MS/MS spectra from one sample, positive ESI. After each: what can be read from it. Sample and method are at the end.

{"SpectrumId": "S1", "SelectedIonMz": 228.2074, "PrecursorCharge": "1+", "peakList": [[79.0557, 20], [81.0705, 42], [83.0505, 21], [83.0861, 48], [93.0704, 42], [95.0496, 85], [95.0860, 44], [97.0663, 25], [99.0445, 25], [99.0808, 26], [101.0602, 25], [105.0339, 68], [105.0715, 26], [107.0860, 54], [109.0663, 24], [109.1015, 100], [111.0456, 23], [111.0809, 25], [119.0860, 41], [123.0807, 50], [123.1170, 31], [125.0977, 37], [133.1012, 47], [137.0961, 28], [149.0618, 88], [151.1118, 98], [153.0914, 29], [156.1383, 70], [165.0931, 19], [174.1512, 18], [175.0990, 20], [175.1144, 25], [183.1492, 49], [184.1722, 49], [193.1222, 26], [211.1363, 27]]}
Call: Best ion formula, uncertain: C12H26N3O+. This scan alone may not settle the call. Retention time: 181 s.

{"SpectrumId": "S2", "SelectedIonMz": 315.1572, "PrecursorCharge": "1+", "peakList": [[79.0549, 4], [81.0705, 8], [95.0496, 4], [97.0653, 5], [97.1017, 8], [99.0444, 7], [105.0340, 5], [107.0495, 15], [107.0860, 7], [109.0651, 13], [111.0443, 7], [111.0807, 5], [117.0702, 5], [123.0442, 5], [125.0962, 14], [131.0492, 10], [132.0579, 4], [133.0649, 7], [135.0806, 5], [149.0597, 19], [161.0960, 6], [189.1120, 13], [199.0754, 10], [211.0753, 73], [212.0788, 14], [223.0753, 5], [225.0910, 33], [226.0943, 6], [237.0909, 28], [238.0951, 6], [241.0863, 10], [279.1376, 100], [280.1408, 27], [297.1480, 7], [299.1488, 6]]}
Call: Precursor loses 2 H2O to 279.1376. By mass alone: 135.0806 C9H11O+, 125.0962 C8H13O+, 111.0443 C6H7O2+, 109.0651 C7H9O+, 107.0860 C8H11+, 107.0495 C7H7O+, 99.0444 C5H7O2+, 97.1017 C7H13+, 81.0705 C6H9+. No confident formula. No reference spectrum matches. Retention time: 187 s.

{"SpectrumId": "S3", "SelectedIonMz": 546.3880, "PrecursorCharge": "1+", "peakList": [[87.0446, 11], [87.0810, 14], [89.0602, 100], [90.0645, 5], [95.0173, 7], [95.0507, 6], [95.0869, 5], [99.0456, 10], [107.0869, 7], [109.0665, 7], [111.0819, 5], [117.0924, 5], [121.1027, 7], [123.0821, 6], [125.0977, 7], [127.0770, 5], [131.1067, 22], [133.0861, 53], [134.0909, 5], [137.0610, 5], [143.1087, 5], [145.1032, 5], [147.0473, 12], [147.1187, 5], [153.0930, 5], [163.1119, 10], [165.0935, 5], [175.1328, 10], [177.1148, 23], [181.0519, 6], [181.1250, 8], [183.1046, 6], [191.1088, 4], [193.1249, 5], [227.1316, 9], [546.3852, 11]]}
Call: Best ion formula, uncertain: C25H56NO11+. Class: Organooxygen compounds. Confidence 0.78. Retention time: 186 s.
Assigned peaks: 87.0446 C4H7O2+ | 87.0810 C5H11O+ | 89.0602 C4H9O2+ | 131.1067 C7H15O2+ | 133.0861 C6H13O3+ | 163.1119 C11H15O+ | 175.1328 C9H19O3+ | 177.1148 C11H15NO+• | 546.3852 C25H56NO11+ precursor

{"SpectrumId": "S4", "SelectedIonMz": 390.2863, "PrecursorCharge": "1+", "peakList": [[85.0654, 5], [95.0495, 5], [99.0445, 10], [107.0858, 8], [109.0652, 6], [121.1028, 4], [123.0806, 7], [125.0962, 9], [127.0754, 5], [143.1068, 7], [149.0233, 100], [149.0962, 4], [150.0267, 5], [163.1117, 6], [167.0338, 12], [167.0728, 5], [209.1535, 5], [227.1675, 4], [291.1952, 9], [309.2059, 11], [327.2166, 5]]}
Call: By mass alone: 143.1068 C8H15O2+, 125.0962 C8H13O+, 123.0806 C8H11O+, 109.0652 C7H9O+, 107.0858 C8H11+, 99.0445 C5H7O2+, 95.0495 C6H7O+, 85.0654 C5H9O+. No confident formula. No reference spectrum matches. Retention time: 181 s.

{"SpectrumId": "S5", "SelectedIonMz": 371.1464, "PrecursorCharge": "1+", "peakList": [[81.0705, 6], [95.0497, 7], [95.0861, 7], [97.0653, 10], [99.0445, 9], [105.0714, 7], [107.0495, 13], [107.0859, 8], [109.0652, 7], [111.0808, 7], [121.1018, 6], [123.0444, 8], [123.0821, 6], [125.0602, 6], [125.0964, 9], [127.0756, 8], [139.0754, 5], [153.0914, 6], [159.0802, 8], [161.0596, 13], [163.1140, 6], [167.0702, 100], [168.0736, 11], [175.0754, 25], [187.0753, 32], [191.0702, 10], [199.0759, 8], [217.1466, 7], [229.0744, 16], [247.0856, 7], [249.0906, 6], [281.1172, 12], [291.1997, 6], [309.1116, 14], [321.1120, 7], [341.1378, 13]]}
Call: Probably not a sample metabolite as such: calcium adduct ion, CaC13H28N2O6Na+. Confidence 0.51. Retention time: 183 s.

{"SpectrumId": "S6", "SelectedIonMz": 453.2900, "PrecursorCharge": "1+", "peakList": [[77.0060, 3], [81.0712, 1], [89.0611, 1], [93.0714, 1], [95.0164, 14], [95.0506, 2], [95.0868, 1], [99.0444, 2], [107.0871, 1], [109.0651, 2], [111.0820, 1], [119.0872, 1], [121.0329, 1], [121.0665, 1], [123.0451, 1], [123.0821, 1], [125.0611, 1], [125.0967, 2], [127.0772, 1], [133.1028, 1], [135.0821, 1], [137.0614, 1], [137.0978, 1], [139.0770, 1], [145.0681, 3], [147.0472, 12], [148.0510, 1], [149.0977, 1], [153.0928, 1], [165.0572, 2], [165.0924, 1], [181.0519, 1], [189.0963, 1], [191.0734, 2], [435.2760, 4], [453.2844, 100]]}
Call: By mass alone: 125.0967 C8H13O+, 109.0651 C7H9O+, 99.0444 C5H7O2+. No confident formula. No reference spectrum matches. Retention time: 188 s.

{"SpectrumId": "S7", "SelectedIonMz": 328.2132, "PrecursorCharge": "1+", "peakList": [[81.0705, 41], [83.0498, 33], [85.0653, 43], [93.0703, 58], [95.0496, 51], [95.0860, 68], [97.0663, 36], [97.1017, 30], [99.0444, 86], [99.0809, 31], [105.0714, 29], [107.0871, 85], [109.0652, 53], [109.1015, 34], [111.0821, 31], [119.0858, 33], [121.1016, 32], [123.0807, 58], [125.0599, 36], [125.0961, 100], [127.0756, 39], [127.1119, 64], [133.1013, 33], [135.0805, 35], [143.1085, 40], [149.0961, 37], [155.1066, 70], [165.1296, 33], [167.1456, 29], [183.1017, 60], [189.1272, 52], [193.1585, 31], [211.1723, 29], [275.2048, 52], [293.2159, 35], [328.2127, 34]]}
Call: Best ion formula, uncertain: C17H30NO5+. Possibly formed in the source. Confidence 0.60. Retention time: 185 s.
Assigned peaks: 81.0705 C6H9+ | 83.0498 C5H7O+ | 85.0653 C5H9O+ | 93.0703 C7H9+ | 95.0496 C6H7O+ | 95.0860 C7H11+ | 97.1017 C7H13+ | 99.0444 C5H7O2+ | 99.0809 C6H11O+ | 109.0652 C7H9O+ | 109.1015 C8H13+ | 119.0858 C9H11+ | 121.1016 C9H13+ | 123.0807 C8H11O+ | 125.0599 C7H9O2+ | 125.0961 C8H13O+ | 127.0756 C7H11O2+ | 127.1119 C8H15O+ | 133.1013 C10H13+ | 135.0805 C9H11O+ | 149.0961 C10H13O+ | 155.1066 C9H15O2+ | 183.1017 C10H15O3+ | 193.1585 C13H21O+ | 328.2127 C17H30NO5+ precursor

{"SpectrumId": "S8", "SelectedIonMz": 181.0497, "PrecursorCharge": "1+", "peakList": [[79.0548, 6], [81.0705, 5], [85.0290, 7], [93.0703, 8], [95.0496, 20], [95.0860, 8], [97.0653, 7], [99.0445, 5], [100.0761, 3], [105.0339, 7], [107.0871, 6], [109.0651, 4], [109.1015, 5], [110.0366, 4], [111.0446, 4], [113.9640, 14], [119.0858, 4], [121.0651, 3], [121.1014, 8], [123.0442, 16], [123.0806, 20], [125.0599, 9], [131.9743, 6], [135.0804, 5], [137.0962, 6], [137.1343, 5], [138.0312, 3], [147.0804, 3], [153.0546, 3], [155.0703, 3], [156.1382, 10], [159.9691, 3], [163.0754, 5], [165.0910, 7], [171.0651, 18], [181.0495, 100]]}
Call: Composition C9H9O4+; not identified further. Retention time: 193 s.

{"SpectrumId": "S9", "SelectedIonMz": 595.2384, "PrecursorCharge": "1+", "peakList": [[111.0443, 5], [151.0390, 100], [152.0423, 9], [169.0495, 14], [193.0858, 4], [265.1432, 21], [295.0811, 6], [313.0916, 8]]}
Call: Best ion formula, uncertain: C29H39O13+. Confidence 0.81. Retention time: 181 s.
Assigned peaks: 111.0443 C6H7O2+ | 151.0390 C8H7O3+ | 169.0495 C8H9O4+ | 193.0858 C11H13O3+ | 265.1432 C15H21O4+ | 295.0811 C14H15O7+ | 313.0916 C14H17O8+

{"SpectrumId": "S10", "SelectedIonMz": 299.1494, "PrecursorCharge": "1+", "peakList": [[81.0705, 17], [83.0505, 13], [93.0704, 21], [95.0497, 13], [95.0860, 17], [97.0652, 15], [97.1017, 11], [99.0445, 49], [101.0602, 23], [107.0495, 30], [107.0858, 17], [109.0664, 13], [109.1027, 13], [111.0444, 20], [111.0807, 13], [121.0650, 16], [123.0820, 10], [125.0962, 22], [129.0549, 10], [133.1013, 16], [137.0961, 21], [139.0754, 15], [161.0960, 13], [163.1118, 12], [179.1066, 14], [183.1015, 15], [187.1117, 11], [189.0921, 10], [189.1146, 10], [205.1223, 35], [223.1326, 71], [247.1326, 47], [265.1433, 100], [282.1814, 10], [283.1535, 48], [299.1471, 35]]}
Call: Best ion formula, uncertain: C15H23O6+. This scan alone may not settle the call. Confidence 0.90. Retention time: 184 s.
Assigned peaks: 81.0705 C6H9+ | 93.0704 C7H9+ | 95.0497 C6H7O+ | 95.0860 C7H11+ | 97.0652 C6H9O+ | 97.1017 C7H13+ | 99.0445 C5H7O2+ | 101.0602 C5H9O2+ | 107.0495 C7H7O+ | 107.0858 C8H11+ | 111.0444 C6H7O2+ | 111.0807 C7H11O+ | 121.0650 C8H9O+ | 125.0962 C8H13O+ | 129.0549 C6H9O3+ | 133.1013 C10H13+ | 137.0961 C9H13O+ | 139.0754 C8H11O2+ | 161.0960 C11H13O+ | 163.1118 C11H15O+ | 179.1066 C11H15O2+ | 183.1015 C10H15O3+ | 187.1117 C13H15O+ | 189.0921 C12H13O2+ | 205.1223 C13H17O2+ loss of C2H6O4 | 223.1326 C13H19O3+ loss of C2H4O3 | 299.1471 C15H23O6+ precursor

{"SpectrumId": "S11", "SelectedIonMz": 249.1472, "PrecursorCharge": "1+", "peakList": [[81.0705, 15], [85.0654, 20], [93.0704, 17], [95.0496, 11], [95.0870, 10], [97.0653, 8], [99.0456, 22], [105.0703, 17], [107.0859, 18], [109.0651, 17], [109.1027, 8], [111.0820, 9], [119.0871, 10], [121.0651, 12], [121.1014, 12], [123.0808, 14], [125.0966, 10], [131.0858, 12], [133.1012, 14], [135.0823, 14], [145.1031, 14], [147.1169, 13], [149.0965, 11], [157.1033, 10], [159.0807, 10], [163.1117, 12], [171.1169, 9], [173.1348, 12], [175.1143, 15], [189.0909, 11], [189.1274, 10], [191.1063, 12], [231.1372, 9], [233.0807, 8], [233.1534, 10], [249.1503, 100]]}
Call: Best ion formula, uncertain: C15H21O3+. This scan alone may not settle the call. Confidence 0.76. Retention time: 192 s.
Assigned peaks: 81.0705 C6H9+ | 85.0654 C5H9O+ | 93.0704 C7H9+ | 95.0496 C6H7O+ | 97.0653 C6H9O+ | 105.0703 C8H9+ | 107.0859 C8H11+ | 109.0651 C7H9O+ | 121.0651 C8H9O+ | 121.1014 C9H13+ | 123.0808 C8H11O+ | 125.0966 C8H13O+ | 131.0858 C10H11+ | 133.1012 C10H13+ | 147.1169 C11H15+ | 149.0965 C10H13O+ | 159.0807 C11H11O+ loss of C4H10O2 | 163.1117 C11H15O+ loss of C4H6O2 | 171.1169 C13H15+ loss of C2H6O3 | 189.0909 C12H13O2+ loss of C3H8O | 189.1274 C13H17O+ loss of C2H4O2 | 191.1063 C12H15O2+ loss of C3H6O | 249.1503 C15H21O3+ precursor

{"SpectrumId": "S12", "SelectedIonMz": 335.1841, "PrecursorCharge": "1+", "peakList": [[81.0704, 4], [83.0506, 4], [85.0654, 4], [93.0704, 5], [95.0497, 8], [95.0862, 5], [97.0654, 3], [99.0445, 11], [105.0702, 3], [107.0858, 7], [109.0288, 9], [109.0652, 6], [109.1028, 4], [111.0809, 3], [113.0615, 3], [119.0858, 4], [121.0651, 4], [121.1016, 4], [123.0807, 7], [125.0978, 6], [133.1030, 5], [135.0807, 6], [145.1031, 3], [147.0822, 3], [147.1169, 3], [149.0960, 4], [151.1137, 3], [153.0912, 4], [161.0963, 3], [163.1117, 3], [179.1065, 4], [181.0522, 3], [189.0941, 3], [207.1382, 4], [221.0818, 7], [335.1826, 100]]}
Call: C17H28NaO5+; most likely C17H28O5 as [M+Na]+. No structure assigned. This scan alone may not settle the call. Confidence 0.70. Retention time: 182 s.
Assigned peaks: 81.0704 C6H9+ | 85.0654 C5H9O+ | 93.0704 C7H9+ | 95.0497 C6H7O+ | 95.0862 C7H11+ | 97.0654 C6H9O+ | 99.0445 C5H7O2+ | 105.0702 C8H9+ | 107.0858 C8H11+ | 109.0288 C6H5O2+ | 109.0652 C7H9O+ | 111.0809 C7H11O+ | 119.0858 C9H11+ | 121.0651 C8H9O+ | 121.1016 C9H13+ | 123.0807 C8H11O+ | 135.0807 C9H11O+ | 147.1169 C11H15+ | 149.0960 C10H13O+ | 153.0912 C9H13O2+ | 161.0963 C11H13O+ | 163.1117 C11H15O+ | 179.1065 C11H15O2+ | 207.1382 C13H19O2+ | 335.1826 C17H28NaO5+ precursor

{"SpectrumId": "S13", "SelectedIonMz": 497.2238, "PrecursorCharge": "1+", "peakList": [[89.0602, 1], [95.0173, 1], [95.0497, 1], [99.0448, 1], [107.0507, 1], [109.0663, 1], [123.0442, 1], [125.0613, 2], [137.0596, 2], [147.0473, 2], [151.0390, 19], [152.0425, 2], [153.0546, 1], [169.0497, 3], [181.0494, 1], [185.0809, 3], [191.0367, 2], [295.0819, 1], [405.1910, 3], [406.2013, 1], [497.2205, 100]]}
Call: By mass alone: 123.0442 C7H7O2+, 99.0448 C5H7O2+, 95.0497 C6H7O+, 89.0602 C4H9O2+. No confident formula. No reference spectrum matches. Retention time: 182 s.

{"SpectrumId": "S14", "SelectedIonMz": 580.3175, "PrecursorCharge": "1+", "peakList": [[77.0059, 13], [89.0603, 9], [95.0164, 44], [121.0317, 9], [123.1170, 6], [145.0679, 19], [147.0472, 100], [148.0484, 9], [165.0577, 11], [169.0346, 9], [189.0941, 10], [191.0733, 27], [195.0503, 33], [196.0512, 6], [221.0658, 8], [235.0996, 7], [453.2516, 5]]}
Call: By mass alone: 123.1170 C9H15+, 89.0603 C4H9O2+. No confident formula. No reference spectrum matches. Retention time: 189 s.

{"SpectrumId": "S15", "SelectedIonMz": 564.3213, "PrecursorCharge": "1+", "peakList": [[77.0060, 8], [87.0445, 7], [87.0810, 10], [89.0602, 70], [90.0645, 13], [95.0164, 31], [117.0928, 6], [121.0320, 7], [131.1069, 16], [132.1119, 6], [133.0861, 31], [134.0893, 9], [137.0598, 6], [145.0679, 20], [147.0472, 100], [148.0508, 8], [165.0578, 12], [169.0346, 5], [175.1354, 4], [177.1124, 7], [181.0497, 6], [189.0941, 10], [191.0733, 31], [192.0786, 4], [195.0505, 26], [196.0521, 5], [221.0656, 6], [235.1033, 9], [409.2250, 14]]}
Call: Best ion formula, uncertain: C27H50NO9S+. The call may need more than this one scan. Confidence 0.57. Retention time: 187 s.
Assigned peaks: 77.0060 C2H5OS+ | 87.0445 C4H7O2+ | 87.0810 C5H11O+ | 89.0602 C4H9O2+ | 95.0164 C2H7O2S+ | 121.0320 C4H9O2S+ | 131.1069 C7H15O2+ | 133.0861 C6H13O3+ | 137.0598 C8H9O2+ | 145.0679 C7H13OS+ | 147.0472 C6H11O2S+ | 165.0578 C6H13O3S+ | 169.0346 C4H9O7+ | 177.1124 C8H17O4+ | 181.0497 C9H9O4+ | 189.0941 C9H17O2S+ | 195.0505 C6H11O7+ | 221.0656 C8H13O7+ | 409.2250 C19H37O7S+

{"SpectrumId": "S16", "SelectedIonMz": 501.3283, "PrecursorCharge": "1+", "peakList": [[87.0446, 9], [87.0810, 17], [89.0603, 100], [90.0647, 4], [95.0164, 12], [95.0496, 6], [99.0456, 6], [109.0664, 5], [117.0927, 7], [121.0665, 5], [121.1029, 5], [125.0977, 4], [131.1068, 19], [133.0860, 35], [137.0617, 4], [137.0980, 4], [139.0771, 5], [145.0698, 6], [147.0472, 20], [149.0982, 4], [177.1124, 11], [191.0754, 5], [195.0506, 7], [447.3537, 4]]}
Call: Best ion formula, uncertain: C23H49O11+. Confidence 0.59. Retention time: 185 s.
Chance of each structure for C23H48O11 [M+H]+: CCCOCCOCCOCCOCCOCCOCCOCCOCCOCCOCCO, p=0.15 | CC(C)OCCOCCOCCOCCOCCOCCOCCOCCOCCOCCO, p=0.13 | something else, p=0.72
Assigned peaks: 87.0446 C4H7O2+ | 87.0810 C5H11O+ | 89.0603 C4H9O2+ | 95.0496 C6H7O+ | 131.1068 C7H15O2+ | 133.0860 C6H13O3+ | 177.1124 C8H17O4+ | 195.0506 C6H11O7+

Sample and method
Listed for the study as a whole: Homo sapiens, environmental samples
Instrument: Orbitrap (Q-Exactive)
Study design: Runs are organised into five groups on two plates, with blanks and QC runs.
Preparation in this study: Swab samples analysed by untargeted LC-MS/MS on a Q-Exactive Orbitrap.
Sample metadata: material: swab
Repository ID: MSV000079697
